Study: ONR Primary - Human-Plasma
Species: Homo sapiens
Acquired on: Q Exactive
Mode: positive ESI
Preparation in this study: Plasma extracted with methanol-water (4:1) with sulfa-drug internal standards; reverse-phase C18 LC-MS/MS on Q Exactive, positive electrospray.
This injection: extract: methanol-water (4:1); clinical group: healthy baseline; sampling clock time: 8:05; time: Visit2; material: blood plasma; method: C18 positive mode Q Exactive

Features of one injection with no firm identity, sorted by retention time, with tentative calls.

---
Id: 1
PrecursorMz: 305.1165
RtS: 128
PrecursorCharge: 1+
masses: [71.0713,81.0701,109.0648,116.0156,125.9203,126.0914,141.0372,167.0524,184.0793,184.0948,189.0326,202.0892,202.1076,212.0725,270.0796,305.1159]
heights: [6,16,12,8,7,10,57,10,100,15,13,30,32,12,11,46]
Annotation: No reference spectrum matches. Candidate ion formulas, none certain: C12H21N2O5S+ (score 0.77, explains 76%). Top candidate: [M+H]+ of C12H20N2O5S. Assuming C12H21N2O5S+: peaks explained: 270.0796 C12H16NO4S+, 202.1076 C9H16NO4+, 202.0892 C9H16NO2S+, 189.0326 C6H9N2O3S+, 184.0793 C9H14NOS+, 167.0524 C9H11OS+, 141.0372 C7H9OS+, 126.0914 C7H12NO+, 116.0156 C4H6NOS+, 109.0648 C7H9O+, 81.0701 C6H9+. Neutral losses: H2O + NH3 to 270.0796.

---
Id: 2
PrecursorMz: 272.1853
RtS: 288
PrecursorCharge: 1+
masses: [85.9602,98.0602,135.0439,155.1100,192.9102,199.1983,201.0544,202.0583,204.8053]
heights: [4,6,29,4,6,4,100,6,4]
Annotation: Ion formula probably C14H26NO4+. Another ion of the same compound would help confirm this. Some main peaks are unassigned, so the spectrum may be mixed.

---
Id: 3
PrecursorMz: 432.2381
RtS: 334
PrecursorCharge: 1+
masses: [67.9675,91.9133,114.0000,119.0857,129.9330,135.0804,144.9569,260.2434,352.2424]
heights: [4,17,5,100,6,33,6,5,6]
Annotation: Ion formula probably C24H34NO6+. Estimated probability 0.86.
Peaks: 119.0857 = C9H11+ | 135.0804 = C9H11O+

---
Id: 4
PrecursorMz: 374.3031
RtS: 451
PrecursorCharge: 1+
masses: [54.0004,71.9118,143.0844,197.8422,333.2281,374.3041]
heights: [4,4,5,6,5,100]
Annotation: The ion is C22H41NNaO2+. Another ion of the same compound would help confirm this.
